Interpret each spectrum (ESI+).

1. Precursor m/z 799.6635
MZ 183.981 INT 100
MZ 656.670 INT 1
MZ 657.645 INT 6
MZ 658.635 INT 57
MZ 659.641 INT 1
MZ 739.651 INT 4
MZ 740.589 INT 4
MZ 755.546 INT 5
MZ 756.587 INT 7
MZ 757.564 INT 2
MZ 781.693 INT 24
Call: Composition C46H92N2O6P+; not identified further. A better scan would help confirm this. It comes off at 59.3 min.

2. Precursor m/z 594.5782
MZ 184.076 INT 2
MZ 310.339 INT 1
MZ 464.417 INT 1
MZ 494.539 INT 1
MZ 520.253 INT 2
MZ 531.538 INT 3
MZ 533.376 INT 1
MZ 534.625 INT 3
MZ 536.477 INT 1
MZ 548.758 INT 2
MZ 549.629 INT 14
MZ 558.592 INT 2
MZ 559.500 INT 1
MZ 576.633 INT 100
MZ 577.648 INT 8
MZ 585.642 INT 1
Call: Ion formula probably C38H76NO3+. A better scan would help confirm this. Much of the strong signal is not assigned to this ion. It comes off at 59.3 min.

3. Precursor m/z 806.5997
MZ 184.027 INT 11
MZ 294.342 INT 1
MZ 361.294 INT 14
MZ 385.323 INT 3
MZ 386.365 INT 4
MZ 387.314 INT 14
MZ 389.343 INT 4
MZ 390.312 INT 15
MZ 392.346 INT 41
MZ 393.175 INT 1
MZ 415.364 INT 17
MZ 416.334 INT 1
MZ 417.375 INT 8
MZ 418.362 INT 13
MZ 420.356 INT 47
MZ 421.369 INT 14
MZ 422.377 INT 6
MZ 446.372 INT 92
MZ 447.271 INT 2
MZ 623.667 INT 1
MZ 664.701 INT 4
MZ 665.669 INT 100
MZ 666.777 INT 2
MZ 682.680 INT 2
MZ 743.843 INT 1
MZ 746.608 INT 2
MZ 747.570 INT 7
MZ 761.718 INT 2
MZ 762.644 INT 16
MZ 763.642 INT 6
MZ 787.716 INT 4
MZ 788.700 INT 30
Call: Ion formula probably C47H85NO7P+. A better scan would help confirm this. It comes off at 59.3 min.

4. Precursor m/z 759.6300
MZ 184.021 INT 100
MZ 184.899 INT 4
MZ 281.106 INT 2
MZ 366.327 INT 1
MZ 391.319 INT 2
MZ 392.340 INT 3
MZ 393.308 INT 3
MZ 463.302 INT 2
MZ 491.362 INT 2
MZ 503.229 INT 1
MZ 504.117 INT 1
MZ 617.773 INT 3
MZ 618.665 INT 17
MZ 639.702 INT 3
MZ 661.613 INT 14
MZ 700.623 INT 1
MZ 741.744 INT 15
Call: Ion formula probably C43H88N2O6P+. A better scan would help confirm this. Much of the strong signal is not assigned to this ion. It comes off at 59.4 min.

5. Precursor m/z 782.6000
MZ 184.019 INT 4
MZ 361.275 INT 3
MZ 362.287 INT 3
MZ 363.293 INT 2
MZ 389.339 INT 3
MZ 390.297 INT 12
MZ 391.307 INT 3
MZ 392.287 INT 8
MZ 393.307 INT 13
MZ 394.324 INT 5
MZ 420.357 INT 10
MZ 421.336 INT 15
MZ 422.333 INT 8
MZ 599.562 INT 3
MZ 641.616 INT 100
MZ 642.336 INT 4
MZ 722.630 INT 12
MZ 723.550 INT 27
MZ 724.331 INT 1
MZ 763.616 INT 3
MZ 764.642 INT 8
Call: Ion formula probably C45H85NO7P+. It comes off at 59.5 min.

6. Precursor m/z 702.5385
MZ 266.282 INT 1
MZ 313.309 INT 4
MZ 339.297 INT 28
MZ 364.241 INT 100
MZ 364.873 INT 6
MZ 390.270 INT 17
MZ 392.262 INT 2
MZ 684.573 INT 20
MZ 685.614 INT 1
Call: Composition C39H77NO7P+; not identified further. A better scan would help confirm this. It comes off at 59.5 min.

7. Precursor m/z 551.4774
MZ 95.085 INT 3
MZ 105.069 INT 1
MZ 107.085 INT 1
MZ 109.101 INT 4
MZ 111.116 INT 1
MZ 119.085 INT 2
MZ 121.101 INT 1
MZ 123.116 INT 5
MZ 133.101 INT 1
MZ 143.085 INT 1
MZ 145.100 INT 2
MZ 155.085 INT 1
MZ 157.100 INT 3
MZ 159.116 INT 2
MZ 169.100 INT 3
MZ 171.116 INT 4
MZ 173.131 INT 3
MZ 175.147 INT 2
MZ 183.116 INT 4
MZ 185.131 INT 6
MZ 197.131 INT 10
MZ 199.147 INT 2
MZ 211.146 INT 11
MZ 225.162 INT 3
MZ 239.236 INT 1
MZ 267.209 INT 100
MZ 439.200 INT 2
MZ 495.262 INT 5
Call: Ion formula probably C38H63O2+. (p = 0.55). It comes off at 59.6 min.
Peaks:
123.116: C9H15+
171.116: C13H15+
183.116: C14H15+
185.131: C14H17+
197.131: C15H17+
211.146: C16H19+
267.209: C20H27+
Possible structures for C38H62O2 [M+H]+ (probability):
CCCCCCCCCCCCCCCCCC(=O)OCC=C(C)C=CC=C(C)C=CC1=C(C)C=CCC1(C)C (in silico): 0.18
other: 0.82

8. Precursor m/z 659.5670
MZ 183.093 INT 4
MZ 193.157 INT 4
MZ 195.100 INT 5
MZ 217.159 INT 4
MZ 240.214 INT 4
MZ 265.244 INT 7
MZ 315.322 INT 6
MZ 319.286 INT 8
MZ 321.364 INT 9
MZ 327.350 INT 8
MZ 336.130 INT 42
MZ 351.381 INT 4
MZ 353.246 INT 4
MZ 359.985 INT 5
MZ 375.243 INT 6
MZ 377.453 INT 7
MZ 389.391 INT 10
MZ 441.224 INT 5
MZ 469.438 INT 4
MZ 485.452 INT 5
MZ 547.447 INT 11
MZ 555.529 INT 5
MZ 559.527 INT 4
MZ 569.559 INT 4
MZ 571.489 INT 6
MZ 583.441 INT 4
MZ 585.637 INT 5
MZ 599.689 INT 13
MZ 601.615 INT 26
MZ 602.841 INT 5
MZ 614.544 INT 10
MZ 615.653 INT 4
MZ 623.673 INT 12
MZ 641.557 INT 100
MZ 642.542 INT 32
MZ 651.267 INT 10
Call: Ion formula probably C41H75N2O4+. (p = 0.53). It comes off at 59.6 min.
Peaks:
193.157: C13H21O+
195.100: C11H15O3+
353.246: C24H33O2+
469.438: C33H57O+
485.452: C30H61O4+
641.557: C41H73N2O3+ (H2O lost)
642.542: C41H72NO4+ (NH3 lost)

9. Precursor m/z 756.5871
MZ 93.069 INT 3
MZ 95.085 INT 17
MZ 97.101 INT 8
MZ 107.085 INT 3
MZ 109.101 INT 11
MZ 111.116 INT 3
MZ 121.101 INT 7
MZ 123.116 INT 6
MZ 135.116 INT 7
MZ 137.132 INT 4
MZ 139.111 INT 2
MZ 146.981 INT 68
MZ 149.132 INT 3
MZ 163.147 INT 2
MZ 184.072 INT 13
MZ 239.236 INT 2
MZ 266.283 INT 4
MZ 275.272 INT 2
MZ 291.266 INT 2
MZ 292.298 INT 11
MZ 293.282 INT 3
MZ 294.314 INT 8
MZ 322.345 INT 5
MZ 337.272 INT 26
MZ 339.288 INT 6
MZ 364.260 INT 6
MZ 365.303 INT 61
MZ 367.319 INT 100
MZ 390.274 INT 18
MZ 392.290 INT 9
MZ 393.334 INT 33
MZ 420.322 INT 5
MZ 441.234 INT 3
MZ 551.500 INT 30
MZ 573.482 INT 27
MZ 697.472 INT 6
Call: Ion formula probably C43H83NO7P+. (p = 0.69). It comes off at 59.8 min.
Peaks:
95.085: C7H11+
97.101: C7H13+
109.101: C8H13+
121.101: C9H13+
123.116: C9H15+
135.116: C10H15+
137.132: C10H17+
184.072: C5H15NO4P+
266.283: C18H36N+
292.298: C20H38N+
294.314: C20H40N+
322.345: C22H44N+
337.272: C21H37O3+
339.288: C21H39O3+
364.260: C18H39NO4P+
365.303: C23H41O3+
367.319: C23H43O3+
390.274: C20H41NO4P+
392.290: C20H43NO4P+
393.334: C25H45O3+
420.322: C22H47NO4P+
551.500: C35H67O4+

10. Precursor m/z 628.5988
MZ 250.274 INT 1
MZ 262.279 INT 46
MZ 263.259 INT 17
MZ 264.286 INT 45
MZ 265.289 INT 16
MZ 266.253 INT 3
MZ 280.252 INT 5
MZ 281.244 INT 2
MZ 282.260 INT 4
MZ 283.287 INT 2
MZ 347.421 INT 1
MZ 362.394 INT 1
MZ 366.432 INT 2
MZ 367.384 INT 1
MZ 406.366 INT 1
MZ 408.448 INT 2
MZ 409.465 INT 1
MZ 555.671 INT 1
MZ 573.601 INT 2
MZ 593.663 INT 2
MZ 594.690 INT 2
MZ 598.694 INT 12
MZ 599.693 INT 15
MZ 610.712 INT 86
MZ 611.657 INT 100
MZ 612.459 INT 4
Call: Composition C42H78NO2+; not identified further. A better scan would help confirm this. Much of the strong signal is not assigned to this ion. It comes off at 59.8 min.

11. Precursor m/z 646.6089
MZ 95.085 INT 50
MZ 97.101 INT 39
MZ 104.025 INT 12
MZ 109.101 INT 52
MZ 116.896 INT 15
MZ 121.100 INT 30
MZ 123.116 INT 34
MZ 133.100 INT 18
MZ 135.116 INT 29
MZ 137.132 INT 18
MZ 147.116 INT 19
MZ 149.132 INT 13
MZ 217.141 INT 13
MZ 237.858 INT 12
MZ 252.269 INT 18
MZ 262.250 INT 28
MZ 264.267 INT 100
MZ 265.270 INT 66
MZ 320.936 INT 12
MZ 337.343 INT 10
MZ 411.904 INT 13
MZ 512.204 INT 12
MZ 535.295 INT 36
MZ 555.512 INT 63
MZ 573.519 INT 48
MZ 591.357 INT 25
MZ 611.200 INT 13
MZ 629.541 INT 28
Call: Tentatively the lipid Cer 42:3;O2 (C42H79NO3, [M+H]+). (p = 0.60). It comes off at 59.8 min.
Peaks:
95.085: C7H11+
97.101: C7H13+
104.025: C7H4O+•
109.101: C8H13+
121.100: C9H13+
123.116: C9H15+
133.100: C10H13+
135.116: C10H15+
137.132: C10H17+
147.116: C11H15+
149.132: C11H17+
252.269: C17H34N+
264.267: C18H34N+
573.519: C38H69O3+ (C4H11N lost)

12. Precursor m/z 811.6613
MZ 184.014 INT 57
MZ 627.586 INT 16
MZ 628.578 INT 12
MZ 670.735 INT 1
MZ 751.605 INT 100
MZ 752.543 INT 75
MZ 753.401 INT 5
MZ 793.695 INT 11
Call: Tentatively the lipid SM 42:3;O2 (C47H91N2O6P, [M+H]+). A better scan would help confirm this. (p = 0.70). It comes off at 59.8 min.
Peaks:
751.605: C44H84N2O5P+ (C3H8O lost)

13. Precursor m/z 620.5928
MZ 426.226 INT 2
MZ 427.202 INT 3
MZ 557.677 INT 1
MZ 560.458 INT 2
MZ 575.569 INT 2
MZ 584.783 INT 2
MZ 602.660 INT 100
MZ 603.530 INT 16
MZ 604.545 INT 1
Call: Likely inorganic or metal-containing ion. (p = 0.65). It comes off at 60.0 min.

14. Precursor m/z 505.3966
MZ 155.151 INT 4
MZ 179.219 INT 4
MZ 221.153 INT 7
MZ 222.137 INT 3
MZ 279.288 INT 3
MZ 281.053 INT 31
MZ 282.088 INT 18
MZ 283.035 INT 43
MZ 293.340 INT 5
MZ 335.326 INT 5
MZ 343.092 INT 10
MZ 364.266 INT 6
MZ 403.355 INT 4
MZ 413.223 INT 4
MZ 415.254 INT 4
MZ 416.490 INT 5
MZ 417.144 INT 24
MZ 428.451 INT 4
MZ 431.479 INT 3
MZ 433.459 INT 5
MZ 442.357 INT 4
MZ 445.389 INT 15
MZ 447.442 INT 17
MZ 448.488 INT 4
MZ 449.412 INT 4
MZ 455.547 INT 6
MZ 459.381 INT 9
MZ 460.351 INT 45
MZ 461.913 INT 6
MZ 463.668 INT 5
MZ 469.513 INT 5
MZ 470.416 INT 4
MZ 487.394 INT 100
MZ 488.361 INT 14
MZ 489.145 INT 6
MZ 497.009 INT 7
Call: Likely siloxane background ion. A better scan would help confirm this. (p = 0.93). It comes off at 60.1 min.

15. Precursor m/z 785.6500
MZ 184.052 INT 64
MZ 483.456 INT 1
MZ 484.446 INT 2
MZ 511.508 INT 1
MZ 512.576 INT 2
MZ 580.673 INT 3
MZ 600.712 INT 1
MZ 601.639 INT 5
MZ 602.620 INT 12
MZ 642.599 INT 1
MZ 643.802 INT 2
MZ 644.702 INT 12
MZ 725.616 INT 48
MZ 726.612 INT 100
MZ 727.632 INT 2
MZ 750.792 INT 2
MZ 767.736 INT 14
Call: Likely the lipid SM 40:2;O2 (C45H89N2O6P, [M+H]+). A better scan would help confirm this. (p = 0.70). It comes off at 60.2 min.
Peaks:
601.639: C41H81N2+
602.620: C41H80NO+
725.616: C44H86O5P+ (CH4N2O lost)
726.612: C43H85NO5P+ (C2H5NO lost)

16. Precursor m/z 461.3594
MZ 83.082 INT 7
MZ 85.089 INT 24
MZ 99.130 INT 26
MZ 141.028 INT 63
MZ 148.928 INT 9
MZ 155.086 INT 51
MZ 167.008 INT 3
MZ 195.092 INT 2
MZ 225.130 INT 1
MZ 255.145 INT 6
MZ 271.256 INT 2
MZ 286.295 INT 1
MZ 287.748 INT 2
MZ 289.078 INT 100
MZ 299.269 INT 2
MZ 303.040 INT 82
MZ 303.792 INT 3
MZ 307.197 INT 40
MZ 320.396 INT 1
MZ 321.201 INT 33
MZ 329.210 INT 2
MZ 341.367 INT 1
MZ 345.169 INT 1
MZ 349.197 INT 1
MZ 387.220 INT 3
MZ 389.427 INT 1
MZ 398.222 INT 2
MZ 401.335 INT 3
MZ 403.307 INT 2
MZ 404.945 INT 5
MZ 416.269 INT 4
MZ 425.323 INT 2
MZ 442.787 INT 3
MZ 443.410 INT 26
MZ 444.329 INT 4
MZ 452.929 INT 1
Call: Composition C29H49O4+; not identified further. A better scan would help confirm this. Much of the strong signal is not assigned to this ion. It comes off at 60.2 min.

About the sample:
Species: Mus musculus
Mass spectrometer: LTQ Orbitrap Velos
Study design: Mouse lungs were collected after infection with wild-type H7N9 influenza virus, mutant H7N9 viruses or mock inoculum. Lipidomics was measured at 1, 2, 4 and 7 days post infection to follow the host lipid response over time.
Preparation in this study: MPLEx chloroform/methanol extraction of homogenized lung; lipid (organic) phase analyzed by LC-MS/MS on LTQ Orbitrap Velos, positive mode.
This injection: method: lipidomics LC-MS/MS positive mode, LTQ Orbitrap Velos; material: lung; time: 1 days
Dataset: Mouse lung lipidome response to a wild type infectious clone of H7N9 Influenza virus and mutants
